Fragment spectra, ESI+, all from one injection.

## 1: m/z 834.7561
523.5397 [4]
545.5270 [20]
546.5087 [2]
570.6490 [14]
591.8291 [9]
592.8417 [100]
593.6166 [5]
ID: Composition C52H100NO6+; not identified further. This scan alone may not settle the call. Some main peaks are unassigned, so the spectrum may be mixed. Retention 1665 s.

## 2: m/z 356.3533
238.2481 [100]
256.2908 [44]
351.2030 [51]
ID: Ion formula probably C22H46NO2+. Retention 1668 s.

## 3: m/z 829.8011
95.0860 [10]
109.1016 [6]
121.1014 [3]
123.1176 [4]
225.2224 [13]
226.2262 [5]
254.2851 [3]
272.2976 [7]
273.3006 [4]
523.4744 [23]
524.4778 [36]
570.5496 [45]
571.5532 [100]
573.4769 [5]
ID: By mass alone: 109.1016 C8H13+, 95.0860 C7H11+. Retention 1672 s.

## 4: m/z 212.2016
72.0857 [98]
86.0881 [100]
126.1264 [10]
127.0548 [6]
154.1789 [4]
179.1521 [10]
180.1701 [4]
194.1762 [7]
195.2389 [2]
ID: Ion formula probably C13H26NO+. Some main peaks are unassigned, so the spectrum may be mixed. Retention 1673 s.

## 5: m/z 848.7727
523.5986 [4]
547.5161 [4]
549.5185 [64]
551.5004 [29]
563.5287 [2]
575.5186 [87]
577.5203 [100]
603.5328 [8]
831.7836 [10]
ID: Ion formula probably C53H102NO6+. Retention 1674 s.

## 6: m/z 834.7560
95.0857 [1] C7H11+
97.1014 [1]
109.1014 [1] C8H13+
123.1175 [1]
135.1173 [1]
225.2223 [2] C15H29O+
272.2968 [1]
523.4740 [8] C33H63O4+
545.4555 [7]
569.5444 [2]
570.5490 [20] C35H72NO4+
591.5249 [2] C37H69NO4+•
592.5310 [20] C37H70NO4+
834.7565 [100] precursor
ID: Ion formula probably C52H100NO6+. This scan alone may not settle the call. Retention 1674 s.

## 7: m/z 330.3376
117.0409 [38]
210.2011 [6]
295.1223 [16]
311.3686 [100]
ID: Ion formula probably C20H44NO2+. Some main peaks are unassigned, so the spectrum may be mixed. Retention 1677 s.

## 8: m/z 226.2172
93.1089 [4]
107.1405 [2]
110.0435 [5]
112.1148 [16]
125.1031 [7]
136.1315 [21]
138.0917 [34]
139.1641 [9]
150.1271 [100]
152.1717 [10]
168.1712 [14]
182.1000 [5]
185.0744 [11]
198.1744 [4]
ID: Ion formula probably C14H28NO+. This scan alone may not settle the call. Some main peaks are unassigned, so the spectrum may be mixed. Retention 1677 s.

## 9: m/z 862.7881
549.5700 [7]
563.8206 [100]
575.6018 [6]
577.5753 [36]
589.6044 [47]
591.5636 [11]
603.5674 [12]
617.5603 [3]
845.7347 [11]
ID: Ion formula probably C54H104NO6+. This scan alone may not settle the call. Some main peaks are unassigned, so the spectrum may be mixed. Retention 1681 s.

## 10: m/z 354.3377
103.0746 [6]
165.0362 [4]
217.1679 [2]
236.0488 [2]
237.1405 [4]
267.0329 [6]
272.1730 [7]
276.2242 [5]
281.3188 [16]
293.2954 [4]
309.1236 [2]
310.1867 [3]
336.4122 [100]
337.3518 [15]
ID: Ion formula probably C22H44NO2+. This scan alone may not settle the call. Some main peaks are unassigned, so the spectrum may be mixed. Retention 1682 s.

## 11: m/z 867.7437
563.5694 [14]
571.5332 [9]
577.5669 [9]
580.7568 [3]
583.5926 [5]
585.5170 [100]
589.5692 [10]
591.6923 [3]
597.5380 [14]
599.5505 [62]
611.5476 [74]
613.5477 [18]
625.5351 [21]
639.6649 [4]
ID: Composition C54H100NaO6+; not identified further. This scan alone may not settle the call. Retention 1684 s.

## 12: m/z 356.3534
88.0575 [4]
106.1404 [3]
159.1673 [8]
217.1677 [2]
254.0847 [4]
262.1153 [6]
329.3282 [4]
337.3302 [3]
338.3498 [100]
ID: Ion formula probably C22H46NO2+. Some main peaks are unassigned, so the spectrum may be mixed. Retention 1685 s.

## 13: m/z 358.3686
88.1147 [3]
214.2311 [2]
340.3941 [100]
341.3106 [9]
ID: Composition C22H48NO2+; not identified further. This scan alone may not settle the call. Some main peaks are unassigned, so the spectrum may be mixed. Retention 1687 s.

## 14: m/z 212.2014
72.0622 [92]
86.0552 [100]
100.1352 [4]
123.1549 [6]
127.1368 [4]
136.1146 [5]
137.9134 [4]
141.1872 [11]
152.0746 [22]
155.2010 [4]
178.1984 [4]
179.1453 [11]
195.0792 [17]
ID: Ion formula probably C13H26NO+. This scan alone may not settle the call. Some main peaks are unassigned, so the spectrum may be mixed. Retention 1690 s.

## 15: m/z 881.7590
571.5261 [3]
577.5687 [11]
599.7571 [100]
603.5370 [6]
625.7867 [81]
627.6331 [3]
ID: Composition C55H102NaO6+; not identified further. This scan alone may not settle the call. Some main peaks are unassigned, so the spectrum may be mixed. Retention 1692 s.

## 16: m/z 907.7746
597.5749 [5]
603.5975 [18]
625.6272 [100] C42H82NaO+
626.2319 [52]
653.6328 [4]
ID: C57H104NaO6+; most likely C57H104O6 as [M+Na]+. No structure assigned. Likely class: Glycerolipids. This scan alone may not settle the call. Retention 1693 s.

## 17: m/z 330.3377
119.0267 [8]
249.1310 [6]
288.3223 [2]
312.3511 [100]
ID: Ion formula probably C20H44NO2+. Some main peaks are unassigned, so the spectrum may be mixed. Retention 1694 s.

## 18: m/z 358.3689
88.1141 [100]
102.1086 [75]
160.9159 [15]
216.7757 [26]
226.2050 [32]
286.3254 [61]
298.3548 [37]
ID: Ion formula probably C22H48NO2+. Retention 1696 s.

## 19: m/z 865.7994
95.0865 [9] C7H11+
109.1018 [6] C8H13+
312.2931 [18]
341.3536 [100] C21H45N2O+
496.9456 [6]
506.1260 [7]
565.5284 [13]
566.5243 [31]
568.6471 [6]
577.5271 [15]
578.5229 [23]
579.5845 [70] C37H75N2O2+
591.5396 [13]
592.5390 [20]
ID: Ion formula probably C53H105N2O6+. This scan alone may not settle the call. Retention 1698 s.

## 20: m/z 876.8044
549.5200 [4]
551.5302 [12]
575.5664 [25]
577.5454 [100]
579.5668 [19]
603.5606 [54] C39H73NO3+•
605.5626 [22]
859.8257 [9]
ID: Ion formula probably C55H106NO6+. Retention 1702 s.

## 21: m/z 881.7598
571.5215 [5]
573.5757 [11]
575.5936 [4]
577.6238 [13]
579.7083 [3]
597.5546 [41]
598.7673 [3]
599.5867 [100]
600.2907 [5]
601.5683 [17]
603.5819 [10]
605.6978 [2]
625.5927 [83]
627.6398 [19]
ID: Composition C55H102NaO6+; not identified further. This scan alone may not settle the call. Retention 1703 s.

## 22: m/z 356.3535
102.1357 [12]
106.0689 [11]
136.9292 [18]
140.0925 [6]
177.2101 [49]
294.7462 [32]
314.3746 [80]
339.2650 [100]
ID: Ion formula probably C22H46NO2+. Retention 1704 s.

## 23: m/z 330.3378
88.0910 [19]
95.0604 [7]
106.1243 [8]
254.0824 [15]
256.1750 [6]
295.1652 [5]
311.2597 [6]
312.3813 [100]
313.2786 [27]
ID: Ion formula probably C20H44NO2+. Some main peaks are unassigned, so the spectrum may be mixed. Retention 1705 s.

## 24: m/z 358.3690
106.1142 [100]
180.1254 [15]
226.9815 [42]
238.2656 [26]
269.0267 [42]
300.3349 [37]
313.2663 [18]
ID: Ion formula probably C22H48NO2+. Some main peaks are unassigned, so the spectrum may be mixed. Retention 1705 s.

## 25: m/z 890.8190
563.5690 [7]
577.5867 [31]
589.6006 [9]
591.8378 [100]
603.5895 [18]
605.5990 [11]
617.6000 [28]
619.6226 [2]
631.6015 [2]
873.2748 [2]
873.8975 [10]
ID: Ion formula probably C56H108NO6+. This scan alone may not settle the call. Some main peaks are unassigned, so the spectrum may be mixed. Retention 1707 s.

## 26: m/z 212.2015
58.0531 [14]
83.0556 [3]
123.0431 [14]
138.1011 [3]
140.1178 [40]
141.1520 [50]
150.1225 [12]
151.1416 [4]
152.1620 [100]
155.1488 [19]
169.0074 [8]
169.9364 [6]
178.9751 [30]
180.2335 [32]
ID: Composition C13H26NO+; not identified further. This scan alone may not settle the call. Some main peaks are unassigned, so the spectrum may be mixed. Retention 1709 s.

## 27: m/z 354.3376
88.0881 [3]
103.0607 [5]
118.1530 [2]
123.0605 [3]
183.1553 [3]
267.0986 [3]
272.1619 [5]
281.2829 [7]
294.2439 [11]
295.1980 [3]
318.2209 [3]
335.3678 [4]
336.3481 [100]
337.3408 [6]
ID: Ion formula probably C22H44NO2+. This scan alone may not settle the call. Some main peaks are unassigned, so the spectrum may be mixed. Retention 1710 s.

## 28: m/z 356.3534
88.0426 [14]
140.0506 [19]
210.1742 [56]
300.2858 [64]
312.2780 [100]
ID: Ion formula probably C22H46NO2+. Retention 1713 s.

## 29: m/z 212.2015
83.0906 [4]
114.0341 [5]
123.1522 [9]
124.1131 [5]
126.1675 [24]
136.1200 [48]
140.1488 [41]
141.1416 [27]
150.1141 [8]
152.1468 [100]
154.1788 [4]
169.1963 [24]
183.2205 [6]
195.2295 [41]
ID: Ion formula probably C13H26NO+. This scan alone may not settle the call. Some main peaks are unassigned, so the spectrum may be mixed. Retention 1718 s.

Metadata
Organism or sample type: Homo sapiens
Acquired on: LTQ Orbitrap Velos
Sample metadata: material: cells; strain: HEK293T; treatment: viral protein NSP9 plasmid; time: 48 h
Project: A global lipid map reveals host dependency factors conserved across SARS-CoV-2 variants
